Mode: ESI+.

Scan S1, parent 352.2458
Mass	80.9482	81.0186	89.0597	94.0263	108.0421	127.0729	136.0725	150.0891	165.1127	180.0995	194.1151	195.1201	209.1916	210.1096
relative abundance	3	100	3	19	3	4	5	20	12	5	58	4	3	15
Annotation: Ion C18H35NNaO4+, likely [M+Na]+ of C18H35NO4; structure open. tR 6.9 min.
Peak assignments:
81.0186 = CH5O4+
94.0263 = C3H5NNaO+
136.0725 = C6H11NNaO+
150.0891 = C7H13NNaO+
165.1127 = C7H17O4+
180.0995 = C8H15NNaO2+
194.1151 = C9H17NNaO2+
210.1096 = C9H17NNaO3+
Ranked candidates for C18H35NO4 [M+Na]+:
0.19 CCCCCCCCC1OOC(CCCCCCCC(N)=O)O1 (in silico)
0.81 none of these

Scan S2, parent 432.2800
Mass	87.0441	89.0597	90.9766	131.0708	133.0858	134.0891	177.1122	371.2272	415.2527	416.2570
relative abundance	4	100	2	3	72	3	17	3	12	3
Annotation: Likely Nonaethylene glycol, OCCOCCOCCOCCOCCOCCOCCOCCOCCO (C18H38O10, [M+NH4]+). tR 6.8 min.
Peak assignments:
87.0441 = C4H7O2+
89.0597 = C4H9O2+
133.0858 = C6H13O3+
177.1122 = C8H17O4+
415.2527 = C18H39O10+ (NH3 lost)
Ranked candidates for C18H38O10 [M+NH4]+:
0.88 Nonaethylene glycol, OCCOCCOCCOCCOCCOCCOCCOCCOCCO
0.12 none of these

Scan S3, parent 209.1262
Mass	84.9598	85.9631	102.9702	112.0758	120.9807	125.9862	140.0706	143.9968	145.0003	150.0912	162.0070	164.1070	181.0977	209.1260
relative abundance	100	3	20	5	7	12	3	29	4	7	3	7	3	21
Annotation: Best ion formula, uncertain: C9H18N2NaO2+. This ion alone may not settle the call. Some main peaks are unassigned, so the spectrum may be mixed. tR 7.0 min.

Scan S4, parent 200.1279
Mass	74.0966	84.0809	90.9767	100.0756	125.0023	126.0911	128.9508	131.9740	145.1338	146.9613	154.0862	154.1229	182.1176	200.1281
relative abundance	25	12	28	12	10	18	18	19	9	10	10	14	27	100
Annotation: The ion is C10H18NO3+. tR 7.2 min.
Peak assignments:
74.0966 = C4H12N+
84.0809 = C5H10N+
100.0756 = C5H10NO+
126.0911 = C7H12NO+ (C3H6O2 lost)
154.0862 = C8H12NO2+ (C2H6O lost)
154.1229 = C9H16NO+ (CH2O2 lost)
182.1176 = C10H16NO2+ (H2O lost)
200.1281 = C10H18NO3+ (precursor)

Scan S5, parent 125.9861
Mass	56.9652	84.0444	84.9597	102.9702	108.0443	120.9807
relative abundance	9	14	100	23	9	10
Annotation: Likely calcium adduct ion: CaC3H4NO2+. tR 7.0 min.

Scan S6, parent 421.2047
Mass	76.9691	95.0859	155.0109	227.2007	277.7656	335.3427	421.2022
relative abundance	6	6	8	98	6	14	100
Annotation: Ion C17H34NaO10+, likely [M+Na]+ of C17H34O10; structure open. This ion alone may not settle the call. tR 7.0 min.
Peak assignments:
95.0859 = C7H11+
227.2007 = C14H27O2+
421.2022 = C17H34NaO10+ (precursor)

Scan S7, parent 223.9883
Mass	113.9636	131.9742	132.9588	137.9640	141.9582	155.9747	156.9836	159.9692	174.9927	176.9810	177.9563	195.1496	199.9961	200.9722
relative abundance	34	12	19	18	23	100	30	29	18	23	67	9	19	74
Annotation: Likely inorganic or metal-containing ion. tR 7.0 min.

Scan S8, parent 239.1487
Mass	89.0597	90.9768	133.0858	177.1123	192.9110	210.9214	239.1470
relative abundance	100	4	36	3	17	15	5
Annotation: Likely pentaethylene glycol, OCCOCCOCCOCCOCCO (C10H22O6, [M+H]+). tR 7.2 min.
Peak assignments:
89.0597 = C4H9O2+
133.0858 = C6H13O3+
239.1470 = C10H23O6+ (precursor)
Ranked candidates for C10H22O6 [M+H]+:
0.86 pentaethylene glycol, OCCOCCOCCOCCOCCO
0.14 none of these

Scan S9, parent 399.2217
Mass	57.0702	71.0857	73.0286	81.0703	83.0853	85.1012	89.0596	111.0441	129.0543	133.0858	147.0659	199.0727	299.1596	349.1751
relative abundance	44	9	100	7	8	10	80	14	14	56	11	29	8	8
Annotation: Best ion formula, uncertain: C17H35O10+. tR 7.0 min.
Peak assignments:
57.0702 = C4H9+
71.0857 = C5H11+
73.0286 = C3H5O2+
81.0703 = C6H9+
83.0853 = C6H11+
85.1012 = C6H13+
89.0596 = C4H9O2+
111.0441 = C6H7O2+
129.0543 = C6H9O3+
133.0858 = C6H13O3+
147.0659 = C6H11O4+
Ranked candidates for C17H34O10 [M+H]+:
0.36 O=C(O)CCOCCOCCOCCOCCOCCOCCOCCO
0.64 none of these

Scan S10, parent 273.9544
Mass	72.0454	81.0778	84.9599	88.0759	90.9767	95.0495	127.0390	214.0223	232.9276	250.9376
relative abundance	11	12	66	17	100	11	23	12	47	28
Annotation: Likely inorganic or metal-containing ion. tR 7.0 min.

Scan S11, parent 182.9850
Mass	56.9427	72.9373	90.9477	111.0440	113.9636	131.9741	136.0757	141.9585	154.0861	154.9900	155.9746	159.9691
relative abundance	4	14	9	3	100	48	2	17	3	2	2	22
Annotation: Likely inorganic or metal-containing ion. tR 7.0 min.

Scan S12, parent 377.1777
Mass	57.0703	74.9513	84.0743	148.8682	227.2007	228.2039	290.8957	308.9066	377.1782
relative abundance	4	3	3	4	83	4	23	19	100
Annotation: Best ion formula, uncertain: C15H30NaO9+. This ion alone may not settle the call. tR 6.9 min.
Peak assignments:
57.0703 = C4H9+
377.1782 = C15H30NaO9+ (precursor)

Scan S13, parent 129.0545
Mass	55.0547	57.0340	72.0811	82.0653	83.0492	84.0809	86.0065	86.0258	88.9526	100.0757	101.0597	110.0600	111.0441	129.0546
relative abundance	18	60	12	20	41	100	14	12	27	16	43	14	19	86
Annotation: Losses from the precursor: H2O to 111.0441, CO to 101.0597, CH2O2 to 83.0492, C2H2O3 to 55.0547. By mass alone: 111.0441 C6H7O2+, 101.0597 C5H9O2+, 83.0492 C5H7O+, 57.0340 C3H5O+, 55.0547 C4H7+. tR 6.8 min.

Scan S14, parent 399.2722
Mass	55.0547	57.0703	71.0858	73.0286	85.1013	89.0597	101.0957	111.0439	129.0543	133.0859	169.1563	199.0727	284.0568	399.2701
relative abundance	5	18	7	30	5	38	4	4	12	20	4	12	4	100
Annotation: Best ion formula, uncertain: C20H40NaO6+. This scan alone may not settle the call. tR 6.9 min.
Peak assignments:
55.0547 = C4H7+
57.0703 = C4H9+
71.0858 = C5H11+
73.0286 = C3H5O2+
85.1013 = C6H13+
89.0597 = C4H9O2+
101.0957 = C6H13O+
111.0439 = C6H7O2+
129.0543 = C6H9O3+
133.0859 = C6H13O3+
399.2701 = C20H40NaO6+ (precursor)

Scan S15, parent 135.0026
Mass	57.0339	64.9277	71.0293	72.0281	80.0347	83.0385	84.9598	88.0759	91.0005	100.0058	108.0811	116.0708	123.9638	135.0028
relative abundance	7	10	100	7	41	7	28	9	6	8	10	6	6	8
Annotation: Not annotated. tR 7.2 min.

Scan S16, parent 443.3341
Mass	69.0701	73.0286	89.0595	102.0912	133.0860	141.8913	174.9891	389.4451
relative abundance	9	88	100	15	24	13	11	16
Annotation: By mass alone: 133.0860 C6H13O3+, 89.0595 C4H9O2+, 73.0286 C3H5O2+, 69.0701 C5H9+. tR 7.1 min.

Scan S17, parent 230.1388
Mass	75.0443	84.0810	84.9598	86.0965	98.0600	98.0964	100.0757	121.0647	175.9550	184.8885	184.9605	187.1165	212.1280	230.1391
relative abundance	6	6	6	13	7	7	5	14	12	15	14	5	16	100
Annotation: Best ion formula, uncertain: C11H20NO4+. tR 6.9 min.
Peak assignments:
75.0443 = C3H7O2+
84.0810 = C5H10N+
86.0965 = C5H12N+
98.0600 = C5H8NO+
98.0964 = C6H12N+
100.0757 = C5H10NO+
121.0647 = C8H9O+
212.1280 = C11H18NO3+ (H2O lost)
230.1391 = C11H20NO4+ (precursor)

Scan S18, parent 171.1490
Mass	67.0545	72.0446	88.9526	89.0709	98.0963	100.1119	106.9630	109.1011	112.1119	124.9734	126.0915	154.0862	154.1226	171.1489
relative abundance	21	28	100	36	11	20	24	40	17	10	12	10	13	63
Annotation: Ion C9H19N2O+, likely [M+H]+ of C9H18N2O; structure open. tR 7.0 min.
Peak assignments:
67.0545 = C5H7+
72.0446 = C3H6NO+ (C6H13N lost)
89.0709 = C3H9N2O+ (C6H10 lost)
98.0963 = C6H12N+ (C3H7NO lost)
100.1119 = C6H14N+ (C3H5NO lost)
109.1011 = C8H13+ (CH6N2O lost)
112.1119 = C7H14N+ (C2H5NO lost)
126.0915 = C7H12NO+ (C2H7N lost)
154.1226 = C9H16NO+ (NH3 lost)
171.1489 = C9H19N2O+ (precursor)

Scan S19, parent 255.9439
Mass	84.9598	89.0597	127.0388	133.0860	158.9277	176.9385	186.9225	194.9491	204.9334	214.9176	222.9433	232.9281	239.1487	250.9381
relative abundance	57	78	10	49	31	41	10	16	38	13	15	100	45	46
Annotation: Likely inorganic or metal-containing ion. tR 6.9 min.

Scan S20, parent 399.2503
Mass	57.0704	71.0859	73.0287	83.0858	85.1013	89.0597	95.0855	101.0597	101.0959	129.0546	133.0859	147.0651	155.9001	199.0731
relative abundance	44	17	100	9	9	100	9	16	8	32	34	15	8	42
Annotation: Likely Tri(butoxyethyl)phosphate, CCCCOCCOP(=O)(OCCOCCCC)OCCOCCCC (C18H39O7P, [M+H]+). tR 7.1 min.
Peak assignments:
57.0704 = C4H9+
71.0859 = C5H11+
73.0287 = C3H5O2+
83.0858 = C6H11+
85.1013 = C6H13+
89.0597 = C4H9O2+
95.0855 = C7H11+
101.0597 = C5H9O2+
101.0959 = C6H13O+
129.0546 = C6H9O3+
133.0859 = C6H13O3+
147.0651 = C6H11O4+
199.0731 = C6H16O5P+
Ranked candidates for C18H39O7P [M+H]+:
0.71 Tri(butoxyethyl)phosphate, CCCCOCCOP(=O)(OCCOCCCC)OCCOCCCC
0.29 none of these

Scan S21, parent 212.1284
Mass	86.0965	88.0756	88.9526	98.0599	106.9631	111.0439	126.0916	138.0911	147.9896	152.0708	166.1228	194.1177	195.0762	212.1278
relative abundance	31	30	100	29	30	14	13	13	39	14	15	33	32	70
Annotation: Best ion formula, uncertain: C11H18NO3+. tR 7.0 min.
Peak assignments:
86.0965 = C5H12N+
88.0756 = C4H10NO+
98.0599 = C5H8NO+
111.0439 = C6H7O2+
126.0916 = C7H12NO+ (C4H6O2 lost)
138.0911 = C8H12NO+ (C3H6O2 lost)
152.0708 = C8H10NO2+ (C3H8O lost)
166.1228 = C10H16NO+ (CH2O2 lost)
194.1177 = C11H16NO2+ (H2O lost)
212.1278 = C11H18NO3+ (precursor)

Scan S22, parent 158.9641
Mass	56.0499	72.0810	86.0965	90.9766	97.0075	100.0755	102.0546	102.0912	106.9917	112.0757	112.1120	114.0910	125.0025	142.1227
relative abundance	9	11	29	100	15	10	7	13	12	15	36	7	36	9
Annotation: No annotation. tR 7.1 min.

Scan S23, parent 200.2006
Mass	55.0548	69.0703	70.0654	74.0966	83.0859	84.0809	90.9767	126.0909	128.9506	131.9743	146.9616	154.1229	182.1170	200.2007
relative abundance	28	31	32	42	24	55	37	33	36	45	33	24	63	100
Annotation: Best ion formula, uncertain: C12H26NO+. tR 6.9 min.

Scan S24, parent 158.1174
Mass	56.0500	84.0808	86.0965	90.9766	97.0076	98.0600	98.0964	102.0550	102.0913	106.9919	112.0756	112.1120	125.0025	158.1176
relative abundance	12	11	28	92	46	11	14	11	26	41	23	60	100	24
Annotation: Ion C8H16NO2+, likely [M+H]+ of C8H15NO2; structure open. Some main peaks are unassigned, so the spectrum may be mixed. tR 6.8 min.

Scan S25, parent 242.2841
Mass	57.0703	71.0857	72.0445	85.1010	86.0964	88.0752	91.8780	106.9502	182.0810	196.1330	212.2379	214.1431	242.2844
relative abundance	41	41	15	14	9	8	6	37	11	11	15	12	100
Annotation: The ion is C16H36N+. This scan alone may not settle the call. tR 7.1 min.
Peak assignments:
57.0703 = C4H9+
71.0857 = C5H11+
85.1010 = C6H13+
86.0964 = C5H12N+
212.2379 = C14H30N+ (C2H6 lost)
242.2844 = C16H36N+ (precursor)

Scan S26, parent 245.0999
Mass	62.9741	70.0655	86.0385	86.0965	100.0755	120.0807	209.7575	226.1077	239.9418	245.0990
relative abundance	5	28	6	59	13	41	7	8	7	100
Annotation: By mass alone: 120.0807 C8H10N+, 86.0965 C5H12N+, 70.0655 C4H8N+. tR 7.1 min.

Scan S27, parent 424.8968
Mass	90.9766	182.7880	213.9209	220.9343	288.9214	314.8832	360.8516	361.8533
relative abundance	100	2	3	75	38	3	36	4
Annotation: Likely inorganic or metal-containing ion. This scan alone may not settle the call. tR 6.9 min.

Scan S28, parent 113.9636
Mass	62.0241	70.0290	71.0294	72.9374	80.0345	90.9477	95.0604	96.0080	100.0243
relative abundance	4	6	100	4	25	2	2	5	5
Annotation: Likely iron adduct ion: FeC2H4NO+. This scan alone may not settle the call. tR 6.8 min.

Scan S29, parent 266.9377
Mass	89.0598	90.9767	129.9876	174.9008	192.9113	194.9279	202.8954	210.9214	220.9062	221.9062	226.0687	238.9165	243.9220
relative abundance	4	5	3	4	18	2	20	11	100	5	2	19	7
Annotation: Likely inorganic or metal-containing ion. tR 6.9 min.

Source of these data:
MS platform: Q Exactive
Study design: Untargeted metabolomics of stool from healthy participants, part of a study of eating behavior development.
Method: C18 RP-UHPLC, Q Exactive, positive mode
Run type: blank
Project: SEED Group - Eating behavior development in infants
Tags: Metabolomics
MassIVE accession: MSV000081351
